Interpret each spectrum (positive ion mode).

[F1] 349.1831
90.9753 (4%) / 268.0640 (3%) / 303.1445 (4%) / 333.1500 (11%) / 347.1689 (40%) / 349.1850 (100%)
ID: Unassigned. Retention 723 s.

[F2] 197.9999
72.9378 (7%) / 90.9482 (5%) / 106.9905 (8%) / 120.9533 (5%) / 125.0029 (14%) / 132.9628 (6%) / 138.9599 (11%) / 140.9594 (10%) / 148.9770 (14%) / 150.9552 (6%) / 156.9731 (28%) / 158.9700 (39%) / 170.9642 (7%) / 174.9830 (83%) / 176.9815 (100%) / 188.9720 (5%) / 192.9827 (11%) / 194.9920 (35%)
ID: Reads as inorganic or metal-containing ion. Confidence 0.80. Retention 269 s.

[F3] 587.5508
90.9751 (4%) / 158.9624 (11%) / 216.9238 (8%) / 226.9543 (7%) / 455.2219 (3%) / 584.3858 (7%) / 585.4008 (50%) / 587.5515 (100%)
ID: Reads as inorganic or metal-containing ion. Confidence 0.80. Retention 713 s.

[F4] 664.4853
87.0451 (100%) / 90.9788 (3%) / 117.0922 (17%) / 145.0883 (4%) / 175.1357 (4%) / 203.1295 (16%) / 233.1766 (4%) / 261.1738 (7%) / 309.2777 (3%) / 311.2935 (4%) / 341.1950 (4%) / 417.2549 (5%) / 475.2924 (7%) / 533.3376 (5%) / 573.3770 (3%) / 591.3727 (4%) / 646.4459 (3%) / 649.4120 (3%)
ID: Unknown. Retention 570 s.

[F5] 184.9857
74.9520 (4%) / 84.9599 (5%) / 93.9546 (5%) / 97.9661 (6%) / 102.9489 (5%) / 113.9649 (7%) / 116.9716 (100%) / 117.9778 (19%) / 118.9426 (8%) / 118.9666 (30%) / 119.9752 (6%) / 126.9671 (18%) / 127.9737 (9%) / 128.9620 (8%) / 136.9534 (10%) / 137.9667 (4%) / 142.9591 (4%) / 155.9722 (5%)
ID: Reads as inorganic or metal-containing ion. Confidence 0.80. Retention 429 s.

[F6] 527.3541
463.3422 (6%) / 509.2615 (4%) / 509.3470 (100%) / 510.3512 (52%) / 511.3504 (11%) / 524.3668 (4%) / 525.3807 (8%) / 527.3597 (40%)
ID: Candidate ion formulas, none certain: C27H52NaO8+ (score 0.73, explains 66%). Top candidate: [M+Na]+ of C27H52O8. Assuming C27H52NaO8+: assigned ions: 509.3470 C27H50NaO7+, 463.3422 C26H48NaO5+. Retention 538 s.

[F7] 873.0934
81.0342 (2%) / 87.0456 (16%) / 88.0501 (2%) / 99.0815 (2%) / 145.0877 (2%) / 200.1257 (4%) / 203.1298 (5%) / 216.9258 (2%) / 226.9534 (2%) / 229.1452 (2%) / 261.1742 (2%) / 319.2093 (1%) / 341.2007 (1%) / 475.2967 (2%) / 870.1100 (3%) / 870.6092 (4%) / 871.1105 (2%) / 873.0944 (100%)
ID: Not annotated. Retention 637 s.

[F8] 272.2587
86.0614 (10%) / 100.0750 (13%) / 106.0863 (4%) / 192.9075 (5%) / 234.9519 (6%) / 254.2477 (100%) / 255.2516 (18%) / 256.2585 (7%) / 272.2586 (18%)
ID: Likely formula C16H33NO2 ([M+H]+, ion C16H34NO2+). Confidence 0.80. Retention 337 s.
Peaks:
- 100.0750 C5H10NO+ loss of C11H24O
- 254.2477 C16H32NO+ loss of H2O
- 272.2586 precursor
Structure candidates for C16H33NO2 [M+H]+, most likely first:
- CCCCCCCCCCCCN1CCOC(O)C1 (in silico) 11%
- other 89%

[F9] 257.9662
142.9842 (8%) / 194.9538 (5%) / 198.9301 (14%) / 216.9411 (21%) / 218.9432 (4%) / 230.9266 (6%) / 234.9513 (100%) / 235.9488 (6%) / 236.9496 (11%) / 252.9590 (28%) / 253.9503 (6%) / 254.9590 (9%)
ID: Reads as inorganic or metal-containing ion. Confidence 0.80. Retention 208 s.

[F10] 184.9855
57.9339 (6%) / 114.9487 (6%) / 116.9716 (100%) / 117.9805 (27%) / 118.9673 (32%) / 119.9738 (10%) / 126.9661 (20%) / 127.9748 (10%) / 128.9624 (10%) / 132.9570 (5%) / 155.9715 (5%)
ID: Reads as inorganic or metal-containing ion. Confidence 0.80. Retention 509 s.

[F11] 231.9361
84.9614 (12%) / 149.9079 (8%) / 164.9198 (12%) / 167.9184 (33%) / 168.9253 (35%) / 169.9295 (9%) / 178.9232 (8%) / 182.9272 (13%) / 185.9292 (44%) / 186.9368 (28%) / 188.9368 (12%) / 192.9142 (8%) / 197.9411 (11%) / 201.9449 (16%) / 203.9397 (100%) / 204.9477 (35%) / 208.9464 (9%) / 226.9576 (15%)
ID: Reads as inorganic or metal-containing ion. Confidence 0.80. Retention 752 s.

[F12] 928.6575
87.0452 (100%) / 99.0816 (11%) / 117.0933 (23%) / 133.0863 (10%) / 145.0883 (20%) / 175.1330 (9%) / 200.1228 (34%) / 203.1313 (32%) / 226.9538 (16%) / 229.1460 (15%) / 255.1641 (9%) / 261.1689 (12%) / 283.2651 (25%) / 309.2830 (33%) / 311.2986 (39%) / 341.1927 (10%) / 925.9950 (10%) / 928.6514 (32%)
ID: Unknown. Retention 660 s.

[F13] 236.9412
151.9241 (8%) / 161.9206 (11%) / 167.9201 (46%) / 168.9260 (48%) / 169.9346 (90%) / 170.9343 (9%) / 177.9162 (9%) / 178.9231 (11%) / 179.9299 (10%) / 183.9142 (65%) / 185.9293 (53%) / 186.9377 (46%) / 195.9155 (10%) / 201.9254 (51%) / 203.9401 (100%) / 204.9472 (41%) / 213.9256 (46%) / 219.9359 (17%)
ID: Reads as inorganic or metal-containing ion. Confidence 0.80. Retention 751 s.

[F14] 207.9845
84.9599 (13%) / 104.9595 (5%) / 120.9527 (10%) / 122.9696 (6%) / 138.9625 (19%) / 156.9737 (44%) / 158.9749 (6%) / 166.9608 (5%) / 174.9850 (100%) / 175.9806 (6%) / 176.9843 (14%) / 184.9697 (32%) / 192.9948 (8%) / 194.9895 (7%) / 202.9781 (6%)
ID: Reads as inorganic or metal-containing ion. Confidence 0.80. Retention 180 s.

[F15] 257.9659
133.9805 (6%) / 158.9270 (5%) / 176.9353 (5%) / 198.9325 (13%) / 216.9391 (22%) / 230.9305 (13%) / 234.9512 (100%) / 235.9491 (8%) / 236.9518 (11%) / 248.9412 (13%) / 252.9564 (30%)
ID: Reads as inorganic or metal-containing ion. Confidence 0.80. Retention 177 s.

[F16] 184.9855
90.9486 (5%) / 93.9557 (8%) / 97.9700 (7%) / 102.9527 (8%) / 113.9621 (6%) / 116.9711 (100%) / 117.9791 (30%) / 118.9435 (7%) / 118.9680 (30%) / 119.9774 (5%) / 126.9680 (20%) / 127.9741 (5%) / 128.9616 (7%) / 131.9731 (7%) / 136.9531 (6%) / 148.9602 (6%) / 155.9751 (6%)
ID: Reads as inorganic or metal-containing ion. Confidence 0.80. Retention 462 s.

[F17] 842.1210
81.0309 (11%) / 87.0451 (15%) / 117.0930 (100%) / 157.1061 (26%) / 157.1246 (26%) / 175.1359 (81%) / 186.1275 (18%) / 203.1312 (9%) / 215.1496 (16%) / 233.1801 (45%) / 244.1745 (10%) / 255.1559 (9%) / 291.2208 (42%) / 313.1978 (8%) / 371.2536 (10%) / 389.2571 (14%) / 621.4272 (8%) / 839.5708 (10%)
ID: No annotation. Retention 614 s.

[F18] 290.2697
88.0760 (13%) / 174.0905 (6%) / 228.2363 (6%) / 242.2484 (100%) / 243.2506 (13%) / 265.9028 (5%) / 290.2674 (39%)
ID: Likely formula C16H35NO3 ([M+H]+, ion C16H36NO3+). Class: Organonitrogen compounds. Confidence 0.80. Retention 334 s.
Peaks:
- 88.0760 C4H10NO+
- 242.2484 C15H32NO+ loss of CH4O2
- 290.2674 precursor
Structure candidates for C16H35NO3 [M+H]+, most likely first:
- N,N-bis(2-hydroxyethyl)dodecan-1-amine oxide, CCCCCCCCCCCC[N+]([O-])(CCO)CCO 46%
- other 54%

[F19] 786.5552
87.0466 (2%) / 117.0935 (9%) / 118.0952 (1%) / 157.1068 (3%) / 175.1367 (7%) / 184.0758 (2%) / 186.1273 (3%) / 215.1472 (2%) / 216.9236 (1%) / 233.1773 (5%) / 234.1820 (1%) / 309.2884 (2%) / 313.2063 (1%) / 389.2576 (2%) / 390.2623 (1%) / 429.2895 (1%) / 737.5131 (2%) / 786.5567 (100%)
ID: Tentative composition C39H80NO14+. Retention 587 s.

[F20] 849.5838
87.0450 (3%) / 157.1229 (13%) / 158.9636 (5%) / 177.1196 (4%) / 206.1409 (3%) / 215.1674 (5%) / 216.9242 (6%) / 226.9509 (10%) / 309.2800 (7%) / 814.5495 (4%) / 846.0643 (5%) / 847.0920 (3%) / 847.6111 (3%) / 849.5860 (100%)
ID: Neutral losses: H2O + NH3 to 814.5495. Retention 671 s.

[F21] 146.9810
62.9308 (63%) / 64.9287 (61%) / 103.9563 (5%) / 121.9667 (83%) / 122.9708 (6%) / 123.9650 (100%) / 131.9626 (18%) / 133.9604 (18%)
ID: Reads as inorganic or metal-containing ion. Confidence 0.80. Retention 692 s.

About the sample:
Mass spectrometer: maXis
Run type: blank
Method: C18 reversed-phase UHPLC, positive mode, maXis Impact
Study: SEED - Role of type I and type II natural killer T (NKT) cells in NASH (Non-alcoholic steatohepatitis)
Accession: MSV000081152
